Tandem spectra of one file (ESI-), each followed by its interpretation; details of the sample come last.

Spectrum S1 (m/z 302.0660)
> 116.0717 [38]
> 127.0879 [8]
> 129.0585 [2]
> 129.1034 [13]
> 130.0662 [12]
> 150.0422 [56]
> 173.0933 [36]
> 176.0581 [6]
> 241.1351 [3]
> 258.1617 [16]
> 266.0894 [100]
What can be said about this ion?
Likely 2'-Deoxyguanosine, N=c1nc(O)c2ncn(C3CC(O)C(CO)O3)c2[nH]1 (C10H13N5O4, [M+Cl]-). Class: Purine nucleosides. Confidence 0.77. Retention time: 13.9 min.
Chance of each structure for C10H13N5O4 [M+Cl]-: 2'-Deoxyguanosine, N=c1nc(O)c2ncn(C3CC(O)C(CO)O3)c2[nH]1: 77%; not listed: 23%
Peak formulas, by exact mass: 266.0894 = C10H12N5O4- (loss of HCl); 176.0581 = C7H6N5O-; 173.0933 = C7H13N2O3-; 150.0422 = C5H4N5O- from *n1cnc2c(O)nc(=N)[nH]c21; 127.0879 = C6H11N2O-; 116.0717 = C5H10NO2-

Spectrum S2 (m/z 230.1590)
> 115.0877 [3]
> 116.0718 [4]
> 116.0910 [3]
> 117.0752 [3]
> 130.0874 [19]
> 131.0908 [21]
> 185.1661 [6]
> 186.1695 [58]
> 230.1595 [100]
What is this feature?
Ion formula C11H21N2O3-; adduct and structure open. The selected precursor is its M+1 isotope peak. Retention time: 14.2 min.

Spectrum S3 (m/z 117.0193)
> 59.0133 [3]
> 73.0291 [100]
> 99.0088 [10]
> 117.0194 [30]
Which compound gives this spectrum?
Likely Succinic acid, O=C(O)CCC(=O)O (C4H6O4, [M-H]-). Confidence 0.78. Retention time: 14.8 min.
Chance of each structure for C4H6O4 [M-H]-: Succinic acid, O=C(O)CCC(=O)O: 78%; not listed: 22%
Peak formulas, by exact mass: 117.0194 = C4H5O4- precursor; 99.0088 = C4H3O3- (loss of H2O); 73.0291 = C3H5O2- (loss of CO2)

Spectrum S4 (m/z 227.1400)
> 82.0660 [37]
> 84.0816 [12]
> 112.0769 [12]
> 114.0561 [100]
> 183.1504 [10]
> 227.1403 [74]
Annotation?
[M-H]- of C11H20N2O3; probably Leucylproline, CC(C)CC(N)C(=O)N1CCCC1C(=O)O or a near isomer. Class: Carboxylic acids and derivatives. Confidence 0.75. Retention time: 14.9 min.
Chance of each structure for C11H20N2O3 [M-H]-: Leucylproline, CC(C)CC(N)C(=O)N1CCCC1C(=O)O: 75%; H-Ile-Pro-OH, CCC(C)C(N)C(=O)N1CCCC1C(=O)O: 8%; not listed: 17%
Peak formulas, by exact mass: 227.1403 = C11H19N2O3- precursor; 183.1504 = C10H19N2O- (loss of CO2); 114.0561 = C5H8NO2-; 112.0769 = C6H10NO-; 84.0816 = C5H10N-; 82.0660 = C5H8N-

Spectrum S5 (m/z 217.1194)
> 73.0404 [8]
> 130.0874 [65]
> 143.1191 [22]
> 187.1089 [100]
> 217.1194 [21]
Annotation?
[M-H]- of C9H18N2O4; probably Serylleucine, CC(C)CC(NC(=O)C(N)CO)C(=O)O or a near isomer. Class: Carboxylic acids and derivatives. Confidence 0.72. Retention time: 15.5 min.
Chance of each structure for C9H18N2O4 [M-H]-: Serylleucine, CC(C)CC(NC(=O)C(N)CO)C(=O)O: 39%; Ser-Ile, CCC(C)C(NC(=O)C(N)CO)C(=O)O: 12%; not listed: 49%
Peak formulas, by exact mass: 217.1194 = C9H17N2O4- precursor; 187.1089 = C8H15N2O3- (loss of CH2O); 143.1191 = C7H15N2O- (loss of C2H2O3); 130.0874 = C6H12NO2- (loss of C3H5NO2); 73.0404 = C2H5N2O-

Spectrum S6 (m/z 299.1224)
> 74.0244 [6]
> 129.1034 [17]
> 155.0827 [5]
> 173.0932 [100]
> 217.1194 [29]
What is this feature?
Low-mass fragments fit 173.0932 C7H13N2O3-, 129.1034 C6H13N2O-, 74.0244 C2H4NO2-. Retention time: 16.5 min.

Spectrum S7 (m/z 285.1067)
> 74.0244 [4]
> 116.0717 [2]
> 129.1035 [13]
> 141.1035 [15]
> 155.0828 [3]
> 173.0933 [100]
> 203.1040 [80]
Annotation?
Low-mass fragments fit 173.0933 C7H13N2O3-, 141.1035 C7H13N2O-, 129.1035 C6H13N2O-. Retention time: 16.9 min.

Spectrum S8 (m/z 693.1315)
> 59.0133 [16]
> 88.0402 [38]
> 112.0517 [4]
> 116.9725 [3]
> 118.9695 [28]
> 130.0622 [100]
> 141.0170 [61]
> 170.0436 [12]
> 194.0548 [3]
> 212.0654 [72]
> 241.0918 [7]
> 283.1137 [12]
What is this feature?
Low-mass fragments fit 88.0402 C3H6NO2-, 59.0133 C2H3O2-. Retention time: 17.1 min.

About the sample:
Organism or sample type: Mus musculus
Instrument: Thermo Exactive Plus Orbitrap
Preparation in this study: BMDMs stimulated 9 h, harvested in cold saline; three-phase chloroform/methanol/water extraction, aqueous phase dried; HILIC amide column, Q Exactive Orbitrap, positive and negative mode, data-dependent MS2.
This injection: material: bone marrow-derived macrophages; treatment: cystine starvation; method: HILIC, negative mode; genotype: wild type; time: 9 h
Data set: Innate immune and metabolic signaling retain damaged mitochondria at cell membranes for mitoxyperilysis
